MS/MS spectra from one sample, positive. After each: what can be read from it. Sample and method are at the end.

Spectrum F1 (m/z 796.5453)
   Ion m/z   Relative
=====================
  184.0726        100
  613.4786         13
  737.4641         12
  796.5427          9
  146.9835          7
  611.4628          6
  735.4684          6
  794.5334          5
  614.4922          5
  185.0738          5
Tentative composition C42H80NNaO9P+. Elutes at 8.9 min.
Annotated peaks: 146.9835: C4H4O4P+; 796.5427: precursor

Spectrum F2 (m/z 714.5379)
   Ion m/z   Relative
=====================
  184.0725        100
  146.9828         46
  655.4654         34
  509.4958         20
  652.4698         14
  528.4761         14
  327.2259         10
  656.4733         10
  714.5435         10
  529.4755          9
Tentatively the lipid PC O-32:3 (C40H76NO7P, [M+H]+). Elutes at 8.9 min.
Annotated peaks: 146.9828: C4H4O4P+; 509.4958: C36H63N+•; 528.4761: C35H62NO2+; 652.4698: C37H67NO6P+ loss of C3H10O; 655.4654: C37H68O7P+ loss of C3H9N; 656.4733: C37H69O7P+•

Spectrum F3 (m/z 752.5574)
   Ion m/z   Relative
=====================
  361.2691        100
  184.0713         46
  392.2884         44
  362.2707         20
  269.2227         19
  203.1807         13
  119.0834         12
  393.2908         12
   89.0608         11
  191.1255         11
Composition C43H79NO7P+; not identified further. Elutes at 9.2 min.

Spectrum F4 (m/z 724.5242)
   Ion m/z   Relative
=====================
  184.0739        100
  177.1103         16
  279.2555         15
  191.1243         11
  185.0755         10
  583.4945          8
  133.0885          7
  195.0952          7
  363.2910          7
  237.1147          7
Composition C41H75NO7P+; not identified further. A better scan would help confirm this. Elutes at 9.3 min.

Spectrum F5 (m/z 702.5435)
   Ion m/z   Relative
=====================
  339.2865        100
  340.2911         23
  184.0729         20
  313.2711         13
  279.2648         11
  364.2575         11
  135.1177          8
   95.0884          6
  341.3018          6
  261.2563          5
Composition C39H77NO7P+; not identified further. A better scan would help confirm this. Elutes at 9.4 min.

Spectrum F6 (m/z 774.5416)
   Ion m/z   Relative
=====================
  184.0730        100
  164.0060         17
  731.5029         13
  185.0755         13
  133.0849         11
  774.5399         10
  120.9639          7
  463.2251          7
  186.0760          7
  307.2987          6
Tentative composition C45H77NO7P+. A better scan would help confirm this. Elutes at 9.4 min.
Annotated peaks: 307.2987: C21H39O+; 463.2251: C25H36O6P+; 731.5029: C43H72O7P+ loss of C2H5N; 774.5399: precursor

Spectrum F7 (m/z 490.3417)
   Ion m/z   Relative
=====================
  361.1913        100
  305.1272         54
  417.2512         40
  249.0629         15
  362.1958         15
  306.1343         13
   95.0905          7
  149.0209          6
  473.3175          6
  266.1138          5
Tentative composition C29H49NO3P+. A better scan would help confirm this. Elutes at 9.6 min.

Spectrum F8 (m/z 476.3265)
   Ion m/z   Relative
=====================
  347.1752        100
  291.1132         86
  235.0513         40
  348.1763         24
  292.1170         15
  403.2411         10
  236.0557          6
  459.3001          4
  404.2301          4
[M+NH4]+ of C28H43O3P; best candidate, uncertain: bis(2,4-ditert-butylphenyl) hydrogen phosphite, CC(C)(C)c1ccc(OP(O)Oc2ccc(C(C)(C)C)cc2C(C)(C)C)c(C(C)(C)C)c1. Likely class: Benzene and substituted derivatives. Elutes at 9.7 min.
Annotated peaks: 235.0513: C12H12O3P+; 291.1132: C16H20O3P+; 347.1752: C20H28O3P+; 459.3001: C28H44O3P+ loss of NH3
Chance of each structure for C28H43O3P [M+NH4]+: bis(2,4-ditert-butylphenyl) hydrogen phosphite, CC(C)(C)c1ccc(OP(O)Oc2ccc(C(C)(C)C)cc2C(C)(C)C)c(C(C)(C)C)c1 0.57; something else 0.43

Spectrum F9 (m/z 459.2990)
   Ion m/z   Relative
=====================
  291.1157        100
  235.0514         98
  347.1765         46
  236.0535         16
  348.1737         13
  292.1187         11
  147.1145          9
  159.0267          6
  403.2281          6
Tentative composition C28H44O3P+. This ion alone may not settle the call. Elutes at 9.7 min.
Annotated peaks: 235.0514: C12H12O3P+; 347.1765: C20H28O3P+

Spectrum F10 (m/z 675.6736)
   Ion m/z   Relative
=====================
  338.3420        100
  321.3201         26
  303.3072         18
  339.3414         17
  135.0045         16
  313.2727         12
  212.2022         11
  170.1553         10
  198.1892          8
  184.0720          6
Tentative composition C44H87N2O2+. Elutes at 9.7 min.

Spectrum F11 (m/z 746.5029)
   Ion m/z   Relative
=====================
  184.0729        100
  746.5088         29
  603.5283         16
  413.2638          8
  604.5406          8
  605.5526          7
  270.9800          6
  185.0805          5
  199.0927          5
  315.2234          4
Tentative composition C41H74NNaO7P+. This ion alone may not settle the call. Elutes at 9.7 min.
Annotated peaks: 185.0805: C9H13O4+; 199.0927: C8H16NaO4+; 603.5283: C37H72NaO4+; 604.5406: C40H71NNaO+; 746.5088: precursor

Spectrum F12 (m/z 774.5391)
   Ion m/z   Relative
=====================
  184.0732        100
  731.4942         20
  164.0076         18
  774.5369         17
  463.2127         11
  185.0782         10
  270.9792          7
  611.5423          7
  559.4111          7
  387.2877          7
Tentative composition C45H77NO7P+. Likely class: Glycerophospholipids. Elutes at 9.9 min.
Annotated peaks: 387.2877: C25H39O3+; 463.2127: C24H34NO6P+•; 559.4111: C31H60O6P+; 774.5369: precursor

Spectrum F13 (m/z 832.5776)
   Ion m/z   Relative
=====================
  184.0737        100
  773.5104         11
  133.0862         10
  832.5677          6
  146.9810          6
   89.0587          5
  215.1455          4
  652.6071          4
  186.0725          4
Tentative composition C48H83NO8P+. Elutes at 10.0 min.
Annotated peaks: 773.5104: C45H74O8P+ loss of C3H9N

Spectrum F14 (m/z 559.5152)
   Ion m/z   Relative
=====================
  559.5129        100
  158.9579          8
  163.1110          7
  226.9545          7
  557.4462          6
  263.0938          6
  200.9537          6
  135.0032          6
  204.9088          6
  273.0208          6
Tentative composition C34H68N2NaO2+. This ion alone may not settle the call. Elutes at 10.1 min.

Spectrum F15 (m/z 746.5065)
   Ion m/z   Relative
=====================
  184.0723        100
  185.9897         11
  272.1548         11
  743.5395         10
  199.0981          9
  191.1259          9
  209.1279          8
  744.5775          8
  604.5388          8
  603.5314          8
Tentative composition C43H73NO7P+. A better scan would help confirm this. Elutes at 10.1 min.
Annotated peaks: 603.5314: C39H71O4+

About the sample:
Organism or sample type: Mus musculus
Mass spectrometer: maXis 4G
Sample metadata: extract: methanol-water (7:3); treatment: glycocholic acid gavage; material: gallbladder
Title: Bile acids gavage experiment
Keywords: bile acids, mice
Accession: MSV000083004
